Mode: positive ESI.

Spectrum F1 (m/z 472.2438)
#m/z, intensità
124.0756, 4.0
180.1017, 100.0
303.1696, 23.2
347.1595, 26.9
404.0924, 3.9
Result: Ranked ion formulas (unconfirmed): C25H34N3O6+ (86% of fragment height). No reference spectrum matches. Observed at 3.8 min.

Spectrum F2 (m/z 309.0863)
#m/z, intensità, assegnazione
263.0812, 100.0, C16H11N2O2+
281.0920, 41.1, C16H13N2O3+
291.1554, 7.6, 
309.0864, 84.5, C17H13N2O4+ precursor
Result: Likely Flazin, O=C(O)c1cc2c([nH]c3ccccc32)c(-c2ccc(CO)o2)n1 (C17H12N2O4, [M+H]+). Observed at 3.8 min.
Chance of each structure for C17H12N2O4 [M+H]+: Flazin, O=C(O)c1cc2c([nH]c3ccccc32)c(-c2ccc(CO)o2)n1 (75%); none of these (25%)

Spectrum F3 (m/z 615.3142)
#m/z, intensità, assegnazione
146.0577, 20.3, C7H9NNaO+
148.0732, 38.1, C7H11NNaO+
156.0785, 5.9, C9H11NNa+
188.0690, 6.0, C9H11NNaO2+
189.0763, 5.8, 
190.0840, 33.9, C9H13NNaO2+
202.0838, 100.0, C10H13NNaO2+
279.1489, 6.8, C18H19N2O+
307.1419, 6.5, C17H20N2NaO2+
313.1519, 23.7, 
315.1671, 25.7, 
325.1521, 32.5, 
365.1473, 18.4, 
366.1526, 32.1, 
367.1600, 7.6, 
490.2297, 14.0, C26H33N3NaO5+
492.2436, 8.8, 
615.3150, 28.6, C33H44N4NaO6+ precursor
Result: [M+Na]+ of C33H44N4O6; best candidate, uncertain: Urobilinogen, CCC1=C(C)C(Cc2[nH]c(Cc3[nH]c(CC4NC(=O)C(C)=C4CC)c(C)c3CCC(=O)O)c(CCC(=O)O)c2C)NC1=O. Likely class: Tetrapyrroles and derivatives. Observed at 3.8 min.
Chance of each structure for C33H44N4O6 [M+Na]+: Urobilinogen, CCC1=C(C)C(Cc2[nH]c(Cc3[nH]c(CC4NC(=O)C(C)=C4CC)c(C)c3CCC(=O)O)c(CCC(=O)O)c2C)NC1=O (68%); CCC1=C(C)C(Cc2[nH]c(Cc3[nH]c(CC4NC(=O)C(CC)=C4C)c(C)c3CCC(=O)O)c(CCC(=O)O)c2C)NC1=O (8%); none of these (24%)

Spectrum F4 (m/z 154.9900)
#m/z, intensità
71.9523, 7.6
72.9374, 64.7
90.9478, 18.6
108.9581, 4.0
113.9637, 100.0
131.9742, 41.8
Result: Reads as inorganic or metal-containing ion. Observed at 3.9 min.

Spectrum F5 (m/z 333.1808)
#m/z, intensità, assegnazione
68.0067, 4.0, 
69.0702, 3.6, 
91.9091, 4.1, 
91.9140, 6.2, 
134.0965, 4.1, C9H12N+
135.8380, 3.6, 
162.0919, 3.7, 
245.1291, 5.1, C14H17N2O2+
257.1651, 100.0, C16H21N2O+
262.0399, 4.3, 
301.1543, 22.2, C17H21N2O3+
302.1606, 7.1, 
333.1786, 49.8, C18H25N2O4+ precursor
Result: Tentative composition C18H25N2O4+. Observed at 3.9 min.

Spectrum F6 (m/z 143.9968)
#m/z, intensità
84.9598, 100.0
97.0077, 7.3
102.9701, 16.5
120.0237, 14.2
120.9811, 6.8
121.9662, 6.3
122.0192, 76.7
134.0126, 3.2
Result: Reads as inorganic or metal-containing ion. This scan alone may not settle the call. Observed at 3.9 min.

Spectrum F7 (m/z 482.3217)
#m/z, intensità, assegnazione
97.0707, 5.1, 
110.0712, 88.3, C5H8N3+
142.0081, 5.0, 
156.0767, 100.0, C6H10N3O2+
173.1305, 4.7, 
304.3784, 4.8, 
341.4128, 6.0, 
403.4394, 5.5, 
440.8302, 5.0, 
482.3212, 32.9, C25H44N3O6+ precursor
Result: Tentative composition C25H44N3O6+. This scan alone may not settle the call. Observed at 4.1 min.

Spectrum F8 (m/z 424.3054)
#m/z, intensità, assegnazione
335.2365, 13.9, C24H31O+
353.2473, 34.5, C24H33O2+
371.2582, 100.0, C24H35O3+
372.2620, 8.8, 
424.3069, 6.3, C24H42NO5+ precursor
Result: Likely 3-Dehydrocholic acid, CC(CCC(=O)O)C1CCC2C3C(O)CC4CC(=O)CCC4(C)C3CC(O)C12C or a close isomer (C24H38O5, [M+NH4]+). Likely class: Steroids and steroid derivatives. Observed at 4.2 min.
Chance of each structure for C24H38O5 [M+NH4]+: 3-Dehydrocholic acid, CC(CCC(=O)O)C1CCC2C3C(O)CC4CC(=O)CCC4(C)C3CC(O)C12C (38%); none of these (62%)

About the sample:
Sample origin: Mus musculus
Mass spectrometer: Q Exactive
Preparation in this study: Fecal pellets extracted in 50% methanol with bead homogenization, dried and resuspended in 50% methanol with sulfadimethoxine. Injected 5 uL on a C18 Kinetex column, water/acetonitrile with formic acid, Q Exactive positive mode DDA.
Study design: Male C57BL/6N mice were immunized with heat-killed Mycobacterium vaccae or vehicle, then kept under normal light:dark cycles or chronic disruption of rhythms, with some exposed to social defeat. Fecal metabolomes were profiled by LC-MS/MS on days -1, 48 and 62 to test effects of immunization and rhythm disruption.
Time: day -1
Material: feces
Setting: normal light:dark cycle
Treatment: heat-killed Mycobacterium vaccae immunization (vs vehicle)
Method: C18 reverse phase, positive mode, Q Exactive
Latitude and longitude as deposited: 40.10 N, 107.25 W
Social defeat: SD
Strain: C57BL/6N
Study: ONR Primary - Stool
